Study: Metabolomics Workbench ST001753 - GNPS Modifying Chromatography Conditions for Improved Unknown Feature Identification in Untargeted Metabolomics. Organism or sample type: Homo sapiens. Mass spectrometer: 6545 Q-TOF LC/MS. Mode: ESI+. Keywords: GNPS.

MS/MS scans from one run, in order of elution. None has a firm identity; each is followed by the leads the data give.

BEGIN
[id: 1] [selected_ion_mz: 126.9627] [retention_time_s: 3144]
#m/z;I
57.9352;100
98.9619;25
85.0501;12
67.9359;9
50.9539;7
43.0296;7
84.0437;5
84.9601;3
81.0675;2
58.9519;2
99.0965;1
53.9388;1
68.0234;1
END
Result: Reads as inorganic or metal-containing ion.

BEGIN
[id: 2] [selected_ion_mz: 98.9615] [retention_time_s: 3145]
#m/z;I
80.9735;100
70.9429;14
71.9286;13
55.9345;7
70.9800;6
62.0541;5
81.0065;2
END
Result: Reads as inorganic or metal-containing ion.

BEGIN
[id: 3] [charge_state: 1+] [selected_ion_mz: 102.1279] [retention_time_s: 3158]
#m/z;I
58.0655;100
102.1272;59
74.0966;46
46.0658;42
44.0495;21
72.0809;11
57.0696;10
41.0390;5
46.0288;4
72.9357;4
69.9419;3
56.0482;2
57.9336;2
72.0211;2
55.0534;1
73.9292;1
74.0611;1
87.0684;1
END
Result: [M+H]+ of C6H15N; a weak lead is Triethylamine, CCN(CC)CC or something close to it. Likely class: Organonitrogen compounds.
Candidates for C6H15N [M+H]+, with the chance of each: Triethylamine, CCN(CC)CC (0.48) | none of these (0.52)
Peaks: 41.0390: C3H5+ (loss of C3H11N) | 44.0495: C2H6N+ (loss of C4H10) | 46.0658: C2H8N+ (loss of C4H8) | 57.0696: C4H9+ (loss of C2H7N) | 58.0655: C3H8N+ (loss of C3H8) | 72.0809: C4H10N+ (loss of C2H6) | 74.0966: C4H12N+ (loss of C2H4) | 102.1272: C6H16N+ precursor

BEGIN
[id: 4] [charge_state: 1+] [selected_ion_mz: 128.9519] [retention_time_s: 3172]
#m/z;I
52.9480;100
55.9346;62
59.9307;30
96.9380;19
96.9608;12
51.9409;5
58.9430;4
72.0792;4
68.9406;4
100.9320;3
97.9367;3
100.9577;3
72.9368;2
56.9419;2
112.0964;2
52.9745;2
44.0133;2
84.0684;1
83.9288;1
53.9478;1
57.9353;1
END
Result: Reads as inorganic or metal-containing ion.

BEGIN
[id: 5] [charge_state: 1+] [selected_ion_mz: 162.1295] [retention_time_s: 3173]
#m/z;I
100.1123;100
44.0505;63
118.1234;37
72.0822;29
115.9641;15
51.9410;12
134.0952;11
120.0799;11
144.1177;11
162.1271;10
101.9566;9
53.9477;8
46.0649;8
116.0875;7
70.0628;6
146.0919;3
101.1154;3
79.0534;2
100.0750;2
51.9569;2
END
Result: Precursor loses H2O to 144.1177. By mass alone: 100.1123 C6H14N+, 46.0649 C2H8N+, 44.0505 C2H6N+.

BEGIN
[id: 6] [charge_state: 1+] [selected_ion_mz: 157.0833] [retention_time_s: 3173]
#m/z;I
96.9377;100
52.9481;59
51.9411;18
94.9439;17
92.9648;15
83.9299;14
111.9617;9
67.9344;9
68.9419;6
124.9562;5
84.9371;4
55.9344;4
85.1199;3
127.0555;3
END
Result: Reads as inorganic or metal-containing ion.

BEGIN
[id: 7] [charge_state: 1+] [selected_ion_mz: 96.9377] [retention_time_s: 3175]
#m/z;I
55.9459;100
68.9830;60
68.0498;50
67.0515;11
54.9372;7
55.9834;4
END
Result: Reads as inorganic or metal-containing ion.

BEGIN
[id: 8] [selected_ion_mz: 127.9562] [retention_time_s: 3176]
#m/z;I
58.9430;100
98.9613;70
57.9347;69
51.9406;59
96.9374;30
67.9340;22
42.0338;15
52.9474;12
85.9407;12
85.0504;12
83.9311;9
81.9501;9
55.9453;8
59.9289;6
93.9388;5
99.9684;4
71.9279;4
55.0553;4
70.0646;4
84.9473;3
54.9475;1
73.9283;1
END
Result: Reads as inorganic or metal-containing ion.

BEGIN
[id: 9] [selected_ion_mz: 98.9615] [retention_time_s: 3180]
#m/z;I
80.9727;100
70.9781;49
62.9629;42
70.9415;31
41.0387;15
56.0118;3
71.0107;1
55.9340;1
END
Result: Reads as inorganic or metal-containing ion.

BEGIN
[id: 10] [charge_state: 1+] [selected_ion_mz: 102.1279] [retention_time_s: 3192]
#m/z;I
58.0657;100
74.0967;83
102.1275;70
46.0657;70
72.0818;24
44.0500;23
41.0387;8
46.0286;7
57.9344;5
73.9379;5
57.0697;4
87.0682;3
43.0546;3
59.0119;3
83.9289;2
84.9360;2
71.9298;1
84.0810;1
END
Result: [M+H]+ of C6H15N; a weak lead is Triethylamine, CCN(CC)CC or something close to it. Likely class: Organonitrogen compounds.
Candidates for C6H15N [M+H]+, with the chance of each: Triethylamine, CCN(CC)CC (0.47) | none of these (0.53)
Peaks: 41.0387: C3H5+ (loss of C3H11N) | 44.0500: C2H6N+ (loss of C4H10) | 46.0657: C2H8N+ (loss of C4H8) | 58.0657: C3H8N+ (loss of C3H8) | 72.0818: C4H10N+ (loss of C2H6) | 74.0967: C4H12N+ (loss of C2H4) | 102.1275: C6H16N+ precursor

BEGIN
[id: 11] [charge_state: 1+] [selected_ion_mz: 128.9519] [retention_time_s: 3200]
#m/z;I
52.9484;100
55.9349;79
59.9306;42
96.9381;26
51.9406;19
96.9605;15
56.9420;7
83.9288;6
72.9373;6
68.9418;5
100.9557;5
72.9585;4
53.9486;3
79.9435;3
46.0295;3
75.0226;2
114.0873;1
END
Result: Reads as inorganic or metal-containing ion.

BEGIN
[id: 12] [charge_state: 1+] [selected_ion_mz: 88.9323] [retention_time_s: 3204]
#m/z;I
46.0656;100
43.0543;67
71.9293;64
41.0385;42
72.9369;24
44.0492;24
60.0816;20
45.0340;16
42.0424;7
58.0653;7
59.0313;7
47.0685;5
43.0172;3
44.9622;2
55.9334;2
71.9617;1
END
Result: Reads as iron adduct ion (FeHO2+).

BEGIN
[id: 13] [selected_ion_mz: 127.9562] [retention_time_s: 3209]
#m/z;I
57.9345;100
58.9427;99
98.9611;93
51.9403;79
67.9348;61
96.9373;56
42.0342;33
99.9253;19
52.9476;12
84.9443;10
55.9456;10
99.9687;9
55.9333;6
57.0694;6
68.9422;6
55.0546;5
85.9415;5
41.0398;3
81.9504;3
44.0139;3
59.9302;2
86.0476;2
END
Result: Reads as inorganic or metal-containing ion.

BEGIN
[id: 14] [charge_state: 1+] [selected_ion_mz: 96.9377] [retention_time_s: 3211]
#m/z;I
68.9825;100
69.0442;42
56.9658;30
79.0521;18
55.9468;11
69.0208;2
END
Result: Reads as inorganic or metal-containing ion.

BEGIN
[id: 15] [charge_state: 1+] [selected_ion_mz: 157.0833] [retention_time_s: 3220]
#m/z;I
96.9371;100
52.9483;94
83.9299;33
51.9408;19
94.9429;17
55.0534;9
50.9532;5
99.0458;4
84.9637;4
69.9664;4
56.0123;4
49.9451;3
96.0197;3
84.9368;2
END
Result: Reads as inorganic or metal-containing ion.

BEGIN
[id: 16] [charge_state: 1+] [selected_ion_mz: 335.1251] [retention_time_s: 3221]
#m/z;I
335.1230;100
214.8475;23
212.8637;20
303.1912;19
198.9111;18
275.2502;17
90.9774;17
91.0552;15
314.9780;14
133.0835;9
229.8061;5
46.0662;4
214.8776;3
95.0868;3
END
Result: By mass alone: 91.0552 C7H7+, 46.0662 C2H8N+. Commonly read as 91.0552 (benzyl or tropylium), though other structures fit.

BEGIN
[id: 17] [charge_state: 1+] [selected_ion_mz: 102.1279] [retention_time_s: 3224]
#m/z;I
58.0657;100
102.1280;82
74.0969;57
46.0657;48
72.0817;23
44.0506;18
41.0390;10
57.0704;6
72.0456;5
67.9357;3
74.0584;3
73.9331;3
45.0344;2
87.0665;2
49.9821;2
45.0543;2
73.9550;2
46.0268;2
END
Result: [M+H]+ of C6H15N; a weak lead is Triethylamine, CCN(CC)CC or something close to it. Likely class: Organonitrogen compounds.
Candidates for C6H15N [M+H]+, with the chance of each: Triethylamine, CCN(CC)CC (0.47) | none of these (0.53)
Peaks: 41.0390: C3H5+ (loss of C3H11N) | 44.0506: C2H6N+ (loss of C4H10) | 46.0657: C2H8N+ (loss of C4H8) | 57.0704: C4H9+ (loss of C2H7N) | 58.0657: C3H8N+ (loss of C3H8) | 72.0817: C4H10N+ (loss of C2H6) | 74.0969: C4H12N+ (loss of C2H4) | 102.1280: C6H16N+ precursor

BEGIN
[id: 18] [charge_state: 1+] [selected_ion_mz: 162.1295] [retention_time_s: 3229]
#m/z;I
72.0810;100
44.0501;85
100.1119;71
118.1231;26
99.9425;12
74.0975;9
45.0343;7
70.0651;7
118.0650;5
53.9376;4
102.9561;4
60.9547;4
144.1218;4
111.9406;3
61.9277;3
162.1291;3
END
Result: By mass alone: 100.1119 C6H14N+, 72.0810 C4H10N+, 70.0651 C4H8N+, 44.0501 C2H6N+.

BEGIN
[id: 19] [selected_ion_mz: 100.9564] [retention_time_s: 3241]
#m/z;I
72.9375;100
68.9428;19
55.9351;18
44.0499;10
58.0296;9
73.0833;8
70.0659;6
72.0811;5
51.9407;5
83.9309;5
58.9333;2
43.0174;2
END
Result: Reads as inorganic or metal-containing ion.

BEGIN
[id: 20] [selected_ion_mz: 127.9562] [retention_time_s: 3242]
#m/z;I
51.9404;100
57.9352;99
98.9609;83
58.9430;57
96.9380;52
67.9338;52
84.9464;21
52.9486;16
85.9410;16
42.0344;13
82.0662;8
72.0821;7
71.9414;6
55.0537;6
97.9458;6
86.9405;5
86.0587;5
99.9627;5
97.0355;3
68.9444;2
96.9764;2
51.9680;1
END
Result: Reads as inorganic or metal-containing ion.

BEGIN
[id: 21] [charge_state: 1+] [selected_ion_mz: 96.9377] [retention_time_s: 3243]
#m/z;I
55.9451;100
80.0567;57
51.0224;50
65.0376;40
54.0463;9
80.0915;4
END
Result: Reads as inorganic or metal-containing ion. This scan alone may not settle the call.

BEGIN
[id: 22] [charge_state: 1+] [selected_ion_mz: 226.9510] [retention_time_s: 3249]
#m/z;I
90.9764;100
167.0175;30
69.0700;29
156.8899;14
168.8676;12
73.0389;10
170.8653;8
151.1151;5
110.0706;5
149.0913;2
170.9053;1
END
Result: Unassigned.
